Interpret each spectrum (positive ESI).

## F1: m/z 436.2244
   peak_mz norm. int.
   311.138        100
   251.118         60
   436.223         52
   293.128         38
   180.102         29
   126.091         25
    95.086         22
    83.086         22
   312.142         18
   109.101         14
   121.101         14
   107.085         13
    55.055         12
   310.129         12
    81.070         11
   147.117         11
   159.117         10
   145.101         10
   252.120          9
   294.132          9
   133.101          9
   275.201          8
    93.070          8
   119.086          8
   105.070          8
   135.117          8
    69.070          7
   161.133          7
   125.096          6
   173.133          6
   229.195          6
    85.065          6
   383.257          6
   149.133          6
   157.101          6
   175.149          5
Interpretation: Small ions: 173.133 C13H17+, 161.133 C12H17+, 159.117 C12H15+, 157.101 C12H13+, 149.133 C11H17+, 147.117 C11H15+, 145.101 C11H13+, 135.117 C10H15+, 133.101 C10H13+, 121.101 C9H13+, 119.086 C9H11+, 109.101 C8H13+, 107.085 C8H11+, 105.070 C8H9+, 95.086 C7H11+, 93.070 C7H9+, 83.086 C6H11+, 81.070 C6H9+, 69.070 C5H9+, 55.055 C4H7+. No confident formula. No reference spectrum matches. tR 4.2 min.

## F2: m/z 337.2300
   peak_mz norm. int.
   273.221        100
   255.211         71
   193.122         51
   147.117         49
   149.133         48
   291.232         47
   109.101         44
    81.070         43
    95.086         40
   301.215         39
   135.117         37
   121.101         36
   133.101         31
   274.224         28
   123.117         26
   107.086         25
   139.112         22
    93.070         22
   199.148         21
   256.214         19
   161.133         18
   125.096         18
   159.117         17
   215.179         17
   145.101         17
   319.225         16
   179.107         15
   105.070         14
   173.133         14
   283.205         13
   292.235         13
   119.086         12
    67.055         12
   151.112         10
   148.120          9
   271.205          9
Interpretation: Small ions: 173.133 C13H17+, 161.133 C12H17+, 159.117 C12H15+, 149.133 C11H17+, 147.117 C11H15+, 145.101 C11H13+, 135.117 C10H15+, 133.101 C10H13+, 123.117 C9H15+, 121.101 C9H13+, 119.086 C9H11+, 109.101 C8H13+, 107.086 C8H11+, 105.070 C8H9+, 95.086 C7H11+, 93.070 C7H9+, 81.070 C6H9+, 67.055 C5H7+. No confident formula. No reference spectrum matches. tR 4.3 min.

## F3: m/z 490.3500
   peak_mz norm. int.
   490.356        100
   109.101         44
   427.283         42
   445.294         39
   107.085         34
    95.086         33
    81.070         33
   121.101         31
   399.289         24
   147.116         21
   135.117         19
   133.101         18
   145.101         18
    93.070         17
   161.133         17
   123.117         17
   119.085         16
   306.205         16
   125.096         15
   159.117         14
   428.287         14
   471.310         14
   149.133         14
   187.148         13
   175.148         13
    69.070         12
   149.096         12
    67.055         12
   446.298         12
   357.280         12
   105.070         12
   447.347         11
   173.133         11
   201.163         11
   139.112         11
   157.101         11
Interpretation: Ion formula C29H48NO5+; adduct and structure open. This scan alone may not settle the call. (p = 0.92). tR 4.3 min.
Fragment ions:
- m/z 490.356 C29H48NO5+ (precursor)
- m/z 447.347 C28H47O4+ (loss of HNCO)
- m/z 445.294 C27H41O5+ (loss of C2H7N)
- m/z 427.283 C27H39O4+ (loss of C2H9NO)
- m/z 399.289 C26H39O3+ (loss of C3H9NO2)
- m/z 357.280 C24H37O2+ (loss of C5H11NO3)
- m/z 306.205 C18H28NO3+ (loss of C11H20O2)
- m/z 201.163 C15H21+
- m/z 187.148 C14H19+
- m/z 175.148 C13H19+
- m/z 173.133 C13H17+
- m/z 161.133 C12H17+
- m/z 159.117 C12H15+
- m/z 157.101 C12H13+
- m/z 149.133 C11H17+
- m/z 149.096 C10H13O+
- m/z 147.116 C11H15+
- m/z 145.101 C11H13+
- m/z 139.112 C9H15O+
- m/z 135.117 C10H15+
- m/z 133.101 C10H13+
- m/z 125.096 C8H13O+
- m/z 123.117 C9H15+
- m/z 121.101 C9H13+
- m/z 119.085 C9H11+
- m/z 109.101 C8H13+
- m/z 107.085 C8H11+
- m/z 105.070 C8H9+
- m/z 95.086 C7H11+
- m/z 93.070 C7H9+
- m/z 81.070 C6H9+
- m/z 69.070 C5H9+
- m/z 67.055 C5H7+

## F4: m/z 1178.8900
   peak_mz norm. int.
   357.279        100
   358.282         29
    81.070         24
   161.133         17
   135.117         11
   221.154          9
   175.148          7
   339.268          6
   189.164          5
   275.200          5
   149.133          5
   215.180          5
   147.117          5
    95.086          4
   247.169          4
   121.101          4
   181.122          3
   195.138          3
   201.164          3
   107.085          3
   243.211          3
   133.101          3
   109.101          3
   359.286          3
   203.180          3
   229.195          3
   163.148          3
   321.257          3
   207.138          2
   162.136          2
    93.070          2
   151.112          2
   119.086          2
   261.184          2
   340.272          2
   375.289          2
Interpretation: Small ions: 161.133 C12H17+, 135.117 C10H15+, 81.070 C6H9+. No confident formula. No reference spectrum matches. tR 4.4 min.

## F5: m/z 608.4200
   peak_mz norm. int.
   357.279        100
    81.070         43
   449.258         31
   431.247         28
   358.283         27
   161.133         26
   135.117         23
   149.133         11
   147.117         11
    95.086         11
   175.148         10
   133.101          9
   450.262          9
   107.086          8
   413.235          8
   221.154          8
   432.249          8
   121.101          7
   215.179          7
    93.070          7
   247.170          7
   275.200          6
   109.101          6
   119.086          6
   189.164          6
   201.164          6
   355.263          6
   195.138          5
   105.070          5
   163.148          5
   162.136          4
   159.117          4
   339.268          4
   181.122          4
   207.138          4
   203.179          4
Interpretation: Small ions: 161.133 C12H17+, 149.133 C11H17+, 147.117 C11H15+, 135.117 C10H15+, 133.101 C10H13+, 121.101 C9H13+, 119.086 C9H11+, 109.101 C8H13+, 107.086 C8H11+, 95.086 C7H11+, 93.070 C7H9+, 81.070 C6H9+. No confident formula. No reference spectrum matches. tR 4.5 min.

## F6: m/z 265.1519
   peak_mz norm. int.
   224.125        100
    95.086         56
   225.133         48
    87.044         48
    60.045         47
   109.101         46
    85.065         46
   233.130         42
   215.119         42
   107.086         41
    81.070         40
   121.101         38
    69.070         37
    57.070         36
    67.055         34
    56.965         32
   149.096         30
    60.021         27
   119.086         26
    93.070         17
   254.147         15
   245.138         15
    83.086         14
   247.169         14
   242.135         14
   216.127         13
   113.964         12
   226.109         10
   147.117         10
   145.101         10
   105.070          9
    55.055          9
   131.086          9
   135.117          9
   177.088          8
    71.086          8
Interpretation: Small ions: 135.117 C10H15+, 121.101 C9H13+, 109.101 C8H13+, 107.086 C8H11+, 95.086 C7H11+, 93.070 C7H9+, 87.044 C4H7O2+, 83.086 C6H11+, 81.070 C6H9+, 71.086 C5H11+, 69.070 C5H9+, 67.055 C5H7+, 60.045 C2H6NO+, 57.070 C4H9+, 55.055 C4H7+. No confident formula. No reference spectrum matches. tR 4.6 min.

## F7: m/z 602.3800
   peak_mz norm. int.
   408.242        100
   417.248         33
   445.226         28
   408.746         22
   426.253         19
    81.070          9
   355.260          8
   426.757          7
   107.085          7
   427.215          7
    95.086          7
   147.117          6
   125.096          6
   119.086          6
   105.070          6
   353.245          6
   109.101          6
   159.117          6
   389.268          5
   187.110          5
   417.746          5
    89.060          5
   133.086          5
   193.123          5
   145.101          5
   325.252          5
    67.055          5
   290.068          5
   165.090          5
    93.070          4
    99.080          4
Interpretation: Small ions: 159.117 C12H15+, 147.117 C11H15+, 145.101 C11H13+, 119.086 C9H11+, 109.101 C8H13+, 107.085 C8H11+, 105.070 C8H9+, 95.086 C7H11+, 89.060 C4H9O2+, 81.070 C6H9+. No confident formula. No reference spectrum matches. tR 4.8 min.

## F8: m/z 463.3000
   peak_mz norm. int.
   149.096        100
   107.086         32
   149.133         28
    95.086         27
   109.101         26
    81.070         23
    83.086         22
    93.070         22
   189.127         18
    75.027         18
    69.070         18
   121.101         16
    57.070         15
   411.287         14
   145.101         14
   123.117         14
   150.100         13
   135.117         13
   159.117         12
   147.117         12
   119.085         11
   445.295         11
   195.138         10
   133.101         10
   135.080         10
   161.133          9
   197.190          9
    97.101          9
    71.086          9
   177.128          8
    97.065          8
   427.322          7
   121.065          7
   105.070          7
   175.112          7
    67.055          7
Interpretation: Small ions: 161.133 C12H17+, 159.117 C12H15+, 149.133 C11H17+, 147.117 C11H15+, 145.101 C11H13+, 135.117 C10H15+, 133.101 C10H13+, 123.117 C9H15+, 121.101 C9H13+, 119.085 C9H11+, 109.101 C8H13+, 107.086 C8H11+, 105.070 C8H9+, 97.101 C7H13+, 95.086 C7H11+, 93.070 C7H9+, 83.086 C6H11+, 81.070 C6H9+, 71.086 C5H11+, 69.070 C5H9+, 67.055 C5H7+, 57.070 C4H9+. Candidate ion formulas, none certain: C26H43N2O3S+ (96% of fragment height); C22H43N2O8+ (95% of fragment height). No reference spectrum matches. tR 4.9 min.

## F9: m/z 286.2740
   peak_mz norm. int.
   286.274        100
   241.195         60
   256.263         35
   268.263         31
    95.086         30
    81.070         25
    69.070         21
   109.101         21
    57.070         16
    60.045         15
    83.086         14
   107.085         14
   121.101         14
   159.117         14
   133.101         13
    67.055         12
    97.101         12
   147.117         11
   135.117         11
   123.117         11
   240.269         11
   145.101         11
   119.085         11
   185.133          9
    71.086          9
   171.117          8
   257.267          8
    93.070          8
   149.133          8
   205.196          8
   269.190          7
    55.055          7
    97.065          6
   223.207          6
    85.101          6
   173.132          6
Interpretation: Ion C17H36NO2+, likely [M+H]+ of C17H35NO2; structure open. (p = 0.71). tR 5.0 min.
Fragment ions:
- m/z 286.274 C17H36NO2+ (precursor)
- m/z 268.263 C17H34NO+ (loss of H2O)
- m/z 256.263 C16H34NO+ (loss of CH2O)
- m/z 240.269 C16H34N+ (loss of CH2O2)
- m/z 223.207 C15H27O+ (loss of C2H9NO)
- m/z 205.196 C15H25+ (loss of C2H11NO2)
- m/z 149.133 C11H17+ (loss of C6H19NO2)
- m/z 147.117 C11H15+ (loss of C6H21NO2)
- m/z 135.117 C10H15+ (loss of C7H21NO2)
- m/z 133.101 C10H13+ (loss of C7H23NO2)
- m/z 123.117 C9H15+ (loss of C8H21NO2)
- m/z 121.101 C9H13+ (loss of C8H23NO2)
- m/z 119.085 C9H11+ (loss of C8H25NO2)
- m/z 109.101 C8H13+ (loss of C9H23NO2)
- m/z 107.085 C8H11+ (loss of C9H25NO2)
- m/z 97.101 C7H13+ (loss of C10H23NO2)
- m/z 97.065 C6H9O+ (loss of C11H27NO)
- m/z 95.086 C7H11+ (loss of C10H25NO2)
- m/z 93.070 C7H9+ (loss of C10H27NO2)
- m/z 85.101 C6H13+
- m/z 83.086 C6H11+
- m/z 81.070 C6H9+
- m/z 71.086 C5H11+
- m/z 69.070 C5H9+
- m/z 67.055 C5H7+
- m/z 60.045 C2H6NO+
- m/z 57.070 C4H9+
- m/z 55.055 C4H7+

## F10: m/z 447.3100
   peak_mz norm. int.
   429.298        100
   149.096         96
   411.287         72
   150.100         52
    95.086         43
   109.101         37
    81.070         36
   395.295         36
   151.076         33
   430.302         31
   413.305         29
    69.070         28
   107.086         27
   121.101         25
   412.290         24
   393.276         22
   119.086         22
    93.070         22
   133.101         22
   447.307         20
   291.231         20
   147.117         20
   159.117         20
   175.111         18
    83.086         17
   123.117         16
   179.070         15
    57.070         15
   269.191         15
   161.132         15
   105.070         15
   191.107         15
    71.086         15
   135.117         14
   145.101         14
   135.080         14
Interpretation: Best ion formula, uncertain: C25H44NaO5+. Another ion of the same compound would help confirm this. (p = 0.62). tR 5.1 min.
Fragment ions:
- m/z 447.307 C25H44NaO5+ (precursor)
- m/z 429.298 C25H42NaO4+ (loss of H2O)
- m/z 191.107 C12H15O2+
- m/z 179.070 C10H11O3+
- m/z 175.111 C12H15O+
- m/z 161.132 C12H17+
- m/z 159.117 C12H15+
- m/z 151.076 C9H11O2+
- m/z 149.096 C10H13O+
- m/z 147.117 C11H15+
- m/z 145.101 C11H13+
- m/z 135.117 C10H15+
- m/z 135.080 C9H11O+
- m/z 133.101 C10H13+
- m/z 123.117 C9H15+
- m/z 121.101 C9H13+
- m/z 119.086 C9H11+
- m/z 109.101 C8H13+
- m/z 107.086 C8H11+
- m/z 105.070 C8H9+
- m/z 95.086 C7H11+
- m/z 93.070 C7H9+
- m/z 83.086 C6H11+
- m/z 81.070 C6H9+
- m/z 71.086 C5H11+
- m/z 69.070 C5H9+
- m/z 57.070 C4H9+

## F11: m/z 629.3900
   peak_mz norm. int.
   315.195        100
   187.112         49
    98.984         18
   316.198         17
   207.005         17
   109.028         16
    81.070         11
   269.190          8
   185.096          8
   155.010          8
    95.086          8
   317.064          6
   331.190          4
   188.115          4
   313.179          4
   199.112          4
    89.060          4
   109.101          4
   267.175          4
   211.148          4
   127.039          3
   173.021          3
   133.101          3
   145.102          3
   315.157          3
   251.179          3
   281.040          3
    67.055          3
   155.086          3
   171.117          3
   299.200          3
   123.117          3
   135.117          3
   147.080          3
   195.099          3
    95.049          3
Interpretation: Small ions: 95.086 C7H11+, 81.070 C6H9+. No confident formula. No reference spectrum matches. tR 5.1 min.

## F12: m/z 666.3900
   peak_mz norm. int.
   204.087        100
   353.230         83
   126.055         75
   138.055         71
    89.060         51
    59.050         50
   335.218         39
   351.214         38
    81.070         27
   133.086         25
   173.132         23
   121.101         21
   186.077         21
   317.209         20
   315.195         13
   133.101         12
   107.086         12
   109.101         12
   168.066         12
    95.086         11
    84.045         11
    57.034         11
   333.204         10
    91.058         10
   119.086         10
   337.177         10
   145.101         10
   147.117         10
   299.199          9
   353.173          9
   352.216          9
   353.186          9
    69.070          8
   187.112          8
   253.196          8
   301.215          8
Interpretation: Small ions: 173.132 C13H17+, 147.117 C11H15+, 145.101 C11H13+, 133.101 C10H13+, 121.101 C9H13+, 119.086 C9H11+, 109.101 C8H13+, 107.086 C8H11+, 95.086 C7H11+, 89.060 C4H9O2+, 84.045 C4H6NO+, 81.070 C6H9+, 69.070 C5H9+, 59.050 C3H7O+, 57.034 C3H5O+. Commonly read as 89.060 (polyethylene glycol unit), though other structures fit. No confident formula. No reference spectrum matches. tR 5.1 min.

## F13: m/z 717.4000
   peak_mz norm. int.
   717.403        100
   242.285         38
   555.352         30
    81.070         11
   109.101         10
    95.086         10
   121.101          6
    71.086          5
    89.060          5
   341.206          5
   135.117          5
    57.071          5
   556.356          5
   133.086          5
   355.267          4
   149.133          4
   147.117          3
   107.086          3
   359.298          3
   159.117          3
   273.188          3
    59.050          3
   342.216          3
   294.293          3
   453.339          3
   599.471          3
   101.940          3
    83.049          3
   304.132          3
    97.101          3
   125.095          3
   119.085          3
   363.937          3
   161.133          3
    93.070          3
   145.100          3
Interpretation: Small ions: 161.133 C12H17+, 159.117 C12H15+, 149.133 C11H17+, 147.117 C11H15+, 135.117 C10H15+, 121.101 C9H13+, 119.085 C9H11+, 109.101 C8H13+, 107.086 C8H11+, 97.101 C7H13+, 95.086 C7H11+, 93.070 C7H9+, 89.060 C4H9O2+, 81.070 C6H9+, 71.086 C5H11+, 59.050 C3H7O+, 57.071 C4H9+. No confident formula. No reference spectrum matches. tR 5.3 min.

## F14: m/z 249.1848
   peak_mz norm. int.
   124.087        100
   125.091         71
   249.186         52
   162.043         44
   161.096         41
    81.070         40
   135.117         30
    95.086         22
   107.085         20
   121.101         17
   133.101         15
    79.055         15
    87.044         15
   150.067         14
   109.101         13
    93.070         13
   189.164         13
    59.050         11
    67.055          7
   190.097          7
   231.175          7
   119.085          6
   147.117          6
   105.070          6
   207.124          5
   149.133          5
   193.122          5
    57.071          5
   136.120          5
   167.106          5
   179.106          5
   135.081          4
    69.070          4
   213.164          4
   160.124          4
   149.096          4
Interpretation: Ion C16H25O2+, likely [M+H]+ of C16H24O2; structure open. (p = 0.93). tR 5.4 min.
Fragment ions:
- m/z 249.186 C16H25O2+ (precursor)
- m/z 231.175 C16H23O+ (loss of H2O)
- m/z 213.164 C16H21+ (loss of 2 H2O)
- m/z 193.122 C12H17O2+ (loss of C4H8)
- m/z 189.164 C14H21+ (loss of C2H4O2)
- m/z 179.106 C11H15O2+ (loss of C5H10)
- m/z 167.106 C10H15O2+ (loss of C6H10)
- m/z 161.096 C11H13O+ (loss of C5H12O)
- m/z 150.067 C9H10O2+•
- m/z 149.133 C11H17+ (loss of C5H8O2)
- m/z 147.117 C11H15+ (loss of C5H10O2)
- m/z 135.117 C10H15+ (loss of C6H10O2)
- m/z 135.081 C9H11O+ (loss of C7H14O)
- m/z 133.101 C10H13+ (loss of C6H12O2)
- m/z 121.101 C9H13+ (loss of C7H12O2)
- m/z 119.085 C9H11+ (loss of C7H14O2)
- m/z 109.101 C8H13+ (loss of C8H12O2)
- m/z 107.085 C8H11+ (loss of C8H14O2)
- m/z 105.070 C8H9+ (loss of C8H16O2)
- m/z 95.086 C7H11+ (loss of C9H14O2)
- m/z 93.070 C7H9+ (loss of C9H16O2)
- m/z 87.044 C4H7O2+ (loss of C12H18)
- m/z 81.070 C6H9+ (loss of C10H16O2)
- m/z 79.055 C6H7+ (loss of C10H18O2)
- m/z 69.070 C5H9+ (loss of C11H16O2)
- m/z 67.055 C5H7+ (loss of C11H18O2)
- m/z 59.050 C3H7O+ (loss of C13H18O)
- m/z 57.071 C4H9+ (loss of C12H16O2)

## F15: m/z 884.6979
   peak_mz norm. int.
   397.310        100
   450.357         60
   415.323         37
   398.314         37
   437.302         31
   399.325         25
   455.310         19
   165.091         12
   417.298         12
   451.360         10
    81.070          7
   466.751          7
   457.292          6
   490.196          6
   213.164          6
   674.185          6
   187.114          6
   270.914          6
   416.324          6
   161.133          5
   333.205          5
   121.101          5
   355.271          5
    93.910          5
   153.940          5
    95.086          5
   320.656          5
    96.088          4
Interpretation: Small ions: 161.133 C12H17+, 121.101 C9H13+, 81.070 C6H9+. No confident formula. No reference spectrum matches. tR 5.4 min.

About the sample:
Species: Rattus norvegicus
MS platform: Q Exactive
Preparation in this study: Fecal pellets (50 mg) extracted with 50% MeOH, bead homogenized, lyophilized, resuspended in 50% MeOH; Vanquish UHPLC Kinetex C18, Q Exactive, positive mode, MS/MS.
Run details: material: feces
Data set: ONR RatStudy
Tags: Sleep Deprivation
MassIVE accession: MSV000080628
